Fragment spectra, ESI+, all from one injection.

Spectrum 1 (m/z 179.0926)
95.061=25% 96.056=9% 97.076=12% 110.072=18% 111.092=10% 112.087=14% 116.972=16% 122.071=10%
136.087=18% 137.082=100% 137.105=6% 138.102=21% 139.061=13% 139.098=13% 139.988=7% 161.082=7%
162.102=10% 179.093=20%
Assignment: C8H11N4O+; most likely C8H10N4O as [M+H]+. No structure assigned. Observed at 417 s.

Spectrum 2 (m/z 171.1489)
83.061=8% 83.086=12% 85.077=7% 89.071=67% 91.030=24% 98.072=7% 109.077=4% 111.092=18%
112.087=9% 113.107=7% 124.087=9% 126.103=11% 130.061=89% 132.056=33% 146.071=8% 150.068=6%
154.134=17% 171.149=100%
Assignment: Ion formula probably C9H19N2O+. This scan alone may not settle the call. Observed at 418 s.

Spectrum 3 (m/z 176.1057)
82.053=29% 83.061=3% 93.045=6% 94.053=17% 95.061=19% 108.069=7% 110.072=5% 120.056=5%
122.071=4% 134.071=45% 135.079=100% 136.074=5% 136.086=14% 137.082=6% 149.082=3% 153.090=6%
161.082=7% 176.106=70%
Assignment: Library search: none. Formula: undetermined. Small ions: 137.082 C6H9N4+, 134.071 C7H8N3+. Observed at 420 s.

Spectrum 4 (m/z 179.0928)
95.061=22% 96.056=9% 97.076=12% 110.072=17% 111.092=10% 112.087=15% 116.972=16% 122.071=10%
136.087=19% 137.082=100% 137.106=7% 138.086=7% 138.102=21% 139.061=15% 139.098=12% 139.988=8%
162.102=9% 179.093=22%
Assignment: Assigned ions: 139.061 C5H7N4O+, 137.082 C6H9N4+, 136.087 C7H10N3+, 112.087 C5H10N3+, 110.072 C5H8N3+, 95.061 C5H7N2+. C8H11N4O+; most likely C8H10N4O as [M+H]+. No structure assigned. Observed at 424 s.

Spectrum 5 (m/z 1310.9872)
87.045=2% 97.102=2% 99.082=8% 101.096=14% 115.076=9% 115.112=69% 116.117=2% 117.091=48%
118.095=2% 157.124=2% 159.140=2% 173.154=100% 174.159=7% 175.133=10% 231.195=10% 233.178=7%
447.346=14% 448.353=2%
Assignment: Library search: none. Formula: undetermined. Small ions: 117.091 C6H13O2+, 115.112 C7H15O+, 115.076 C6H11O2+, 101.096 C6H13O+. Observed at 425 s.

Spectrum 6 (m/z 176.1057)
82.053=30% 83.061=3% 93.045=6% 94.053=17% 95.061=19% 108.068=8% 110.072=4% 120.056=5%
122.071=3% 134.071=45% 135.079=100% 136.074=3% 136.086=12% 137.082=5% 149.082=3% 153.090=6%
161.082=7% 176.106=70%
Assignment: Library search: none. Formula: undetermined. Small ions: 134.071 C7H8N3+. Observed at 426 s.

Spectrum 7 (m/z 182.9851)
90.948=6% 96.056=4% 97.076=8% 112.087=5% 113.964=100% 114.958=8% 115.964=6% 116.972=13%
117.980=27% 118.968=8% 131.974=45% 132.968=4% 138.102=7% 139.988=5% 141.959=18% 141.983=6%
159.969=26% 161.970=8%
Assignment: Reads as inorganic or metal-containing ion. Observed at 426 s.

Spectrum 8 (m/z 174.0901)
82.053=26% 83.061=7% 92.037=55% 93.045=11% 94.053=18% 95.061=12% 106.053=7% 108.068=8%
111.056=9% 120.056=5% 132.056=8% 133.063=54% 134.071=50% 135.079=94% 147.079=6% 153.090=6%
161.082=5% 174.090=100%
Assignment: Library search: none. Formula: undetermined. Small ions: 134.071 C7H8N3+, 132.056 C7H6N3+, 120.056 C6H6N3+. Observed at 428 s.

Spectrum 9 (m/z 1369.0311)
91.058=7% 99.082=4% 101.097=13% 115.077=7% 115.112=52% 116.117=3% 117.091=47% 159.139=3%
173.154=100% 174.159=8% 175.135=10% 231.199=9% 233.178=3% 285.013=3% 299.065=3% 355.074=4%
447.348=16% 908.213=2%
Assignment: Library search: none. Formula: undetermined. Small ions: 117.091 C6H13O2+, 115.112 C7H15O+, 101.097 C6H13O+. Observed at 429 s.

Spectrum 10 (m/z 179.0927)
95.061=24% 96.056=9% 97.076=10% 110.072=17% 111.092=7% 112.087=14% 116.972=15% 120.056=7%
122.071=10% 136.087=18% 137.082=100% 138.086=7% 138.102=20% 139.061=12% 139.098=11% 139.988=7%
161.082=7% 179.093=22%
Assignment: Main product ions: 137.082 C6H9N4+, 136.087 C7H10N3+, 110.072 C5H8N3+, 95.061 C5H7N2+. C8H11N4O+; most likely C8H10N4O as [M+H]+. No structure assigned. Observed at 430 s.

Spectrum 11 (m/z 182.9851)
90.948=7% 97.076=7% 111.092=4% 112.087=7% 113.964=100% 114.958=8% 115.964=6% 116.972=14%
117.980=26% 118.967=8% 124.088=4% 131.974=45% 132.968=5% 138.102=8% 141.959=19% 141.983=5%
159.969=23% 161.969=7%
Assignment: Reads as inorganic or metal-containing ion. Observed at 432 s.

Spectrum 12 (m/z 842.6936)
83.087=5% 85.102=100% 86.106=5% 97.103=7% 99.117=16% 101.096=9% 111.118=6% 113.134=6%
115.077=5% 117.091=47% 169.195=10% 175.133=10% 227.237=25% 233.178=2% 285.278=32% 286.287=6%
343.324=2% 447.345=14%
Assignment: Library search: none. Formula: undetermined. Small ions: 169.195 C12H25+, 117.091 C6H13O2+, 101.096 C6H13O+, 99.117 C7H15+, 85.102 C6H13+. Observed at 435 s.

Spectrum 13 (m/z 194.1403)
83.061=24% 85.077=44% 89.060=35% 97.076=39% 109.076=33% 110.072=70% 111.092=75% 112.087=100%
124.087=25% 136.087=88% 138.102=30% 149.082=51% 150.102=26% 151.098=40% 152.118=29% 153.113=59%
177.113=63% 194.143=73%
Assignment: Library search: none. Formula: undetermined. Precursor loses NH3 to 177.113, C2H7N to 149.082. Small ions: 153.113 C7H13N4+, 138.102 C7H12N3+, 136.087 C7H10N3+, 111.092 C6H11N2+, 109.076 C6H9N2+, 97.076 C5H9N2+, 89.060 C4H9O2+, 85.077 C4H9N2+. Observed at 435 s.

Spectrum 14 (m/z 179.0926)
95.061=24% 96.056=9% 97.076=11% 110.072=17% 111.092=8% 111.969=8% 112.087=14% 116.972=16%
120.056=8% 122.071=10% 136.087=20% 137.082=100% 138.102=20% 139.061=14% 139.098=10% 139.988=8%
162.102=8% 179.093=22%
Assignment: Main product ions: 137.082 C6H9N4+, 136.087 C7H10N3+, 110.072 C5H8N3+, 95.061 C5H7N2+. C8H11N4O+; most likely C8H10N4O as [M+H]+. No structure assigned. Observed at 436 s.

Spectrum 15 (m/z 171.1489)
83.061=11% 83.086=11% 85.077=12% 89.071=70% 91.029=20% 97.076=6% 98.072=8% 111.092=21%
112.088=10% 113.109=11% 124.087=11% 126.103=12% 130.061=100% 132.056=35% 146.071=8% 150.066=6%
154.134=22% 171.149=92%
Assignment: Ion formula probably C9H19N2O+. This scan alone may not settle the call. Observed at 437 s.

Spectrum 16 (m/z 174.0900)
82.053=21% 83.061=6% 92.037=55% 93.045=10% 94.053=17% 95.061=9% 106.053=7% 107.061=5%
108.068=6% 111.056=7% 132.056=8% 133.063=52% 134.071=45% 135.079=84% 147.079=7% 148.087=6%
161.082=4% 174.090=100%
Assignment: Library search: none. Formula: undetermined. Small ions: 132.056 C7H6N3+, 107.061 C6H7N2+. Observed at 439 s.

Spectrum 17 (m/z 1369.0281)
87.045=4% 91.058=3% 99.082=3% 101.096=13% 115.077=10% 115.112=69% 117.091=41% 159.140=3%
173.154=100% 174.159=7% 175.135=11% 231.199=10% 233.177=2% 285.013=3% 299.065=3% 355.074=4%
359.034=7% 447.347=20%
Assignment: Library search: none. Formula: undetermined. Small ions: 117.091 C6H13O2+, 115.112 C7H15O+, 101.096 C6H13O+. Observed at 440 s.

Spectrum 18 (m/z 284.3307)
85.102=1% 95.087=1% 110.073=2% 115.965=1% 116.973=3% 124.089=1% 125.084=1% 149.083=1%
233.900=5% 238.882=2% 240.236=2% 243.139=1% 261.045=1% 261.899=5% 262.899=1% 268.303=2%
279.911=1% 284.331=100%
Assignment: Ion formula C19H42N+; adduct and structure open. This scan alone may not settle the call. Observed at 441 s.

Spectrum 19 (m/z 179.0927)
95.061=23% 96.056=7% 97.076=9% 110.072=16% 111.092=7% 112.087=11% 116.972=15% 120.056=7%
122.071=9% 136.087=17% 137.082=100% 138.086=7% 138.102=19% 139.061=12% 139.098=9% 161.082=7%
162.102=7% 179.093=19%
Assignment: Fragments: 137.082 C6H9N4+, 136.087 C7H10N3+, 95.061 C5H7N2+. C8H11N4O+; most likely C8H10N4O as [M+H]+. No structure assigned. Observed at 442 s.

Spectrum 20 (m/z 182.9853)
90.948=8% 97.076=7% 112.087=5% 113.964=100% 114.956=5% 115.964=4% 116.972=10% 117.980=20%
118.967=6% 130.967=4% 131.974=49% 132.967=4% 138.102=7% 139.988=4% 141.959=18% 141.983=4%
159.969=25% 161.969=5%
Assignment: Reads as inorganic or metal-containing ion. Observed at 444 s.

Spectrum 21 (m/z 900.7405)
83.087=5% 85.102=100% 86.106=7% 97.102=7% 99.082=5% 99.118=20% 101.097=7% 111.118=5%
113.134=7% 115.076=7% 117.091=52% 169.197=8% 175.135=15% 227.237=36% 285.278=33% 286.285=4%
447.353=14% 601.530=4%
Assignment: Ion formula probably C54H103KNO6+. This ion alone may not settle the call. Observed at 444 s.

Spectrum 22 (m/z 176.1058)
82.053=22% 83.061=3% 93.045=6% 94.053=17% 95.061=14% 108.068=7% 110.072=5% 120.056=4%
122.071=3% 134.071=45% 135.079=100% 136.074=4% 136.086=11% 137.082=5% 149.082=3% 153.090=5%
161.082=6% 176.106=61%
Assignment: Ion formula probably C11H14NO+. This scan alone may not settle the call. Observed at 445 s.

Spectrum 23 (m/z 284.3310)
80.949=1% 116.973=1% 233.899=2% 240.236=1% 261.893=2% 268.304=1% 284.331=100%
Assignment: Ion formula C19H42N+; adduct and structure open. This scan alone may not settle the call. Observed at 447 s.

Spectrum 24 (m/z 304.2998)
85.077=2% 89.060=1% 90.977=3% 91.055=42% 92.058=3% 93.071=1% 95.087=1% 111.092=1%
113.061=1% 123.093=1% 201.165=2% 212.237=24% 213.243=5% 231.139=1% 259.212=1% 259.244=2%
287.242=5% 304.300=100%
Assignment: [M]+ of C21H38N; probably Benzododecinium, CCCCCCCCCCCC[N+](C)(C)Cc1ccccc1 or a near isomer. This scan alone may not settle the call. Observed at 447 s.
Ranked candidates for C21H38N [M]+: Benzododecinium, CCCCCCCCCCCC[N+](C)(C)Cc1ccccc1 (0.90) | other (0.10)

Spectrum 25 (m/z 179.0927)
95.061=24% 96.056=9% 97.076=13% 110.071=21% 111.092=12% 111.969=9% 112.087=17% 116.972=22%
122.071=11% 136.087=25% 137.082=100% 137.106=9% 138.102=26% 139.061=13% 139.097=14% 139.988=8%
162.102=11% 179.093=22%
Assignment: Assigned ions: 137.082 C6H9N4+, 136.087 C7H10N3+, 110.071 C5H8N3+, 95.061 C5H7N2+. C8H11N4O+; most likely C8H10N4O as [M+H]+. No structure assigned. Observed at 448 s.

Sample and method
Listed for the study as a whole: Homo sapiens, environmental samples
Mass spectrometer: Orbitrap (Q-Exactive)
Preparation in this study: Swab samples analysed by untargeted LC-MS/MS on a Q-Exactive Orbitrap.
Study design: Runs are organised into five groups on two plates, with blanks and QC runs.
Material: swab
MassIVE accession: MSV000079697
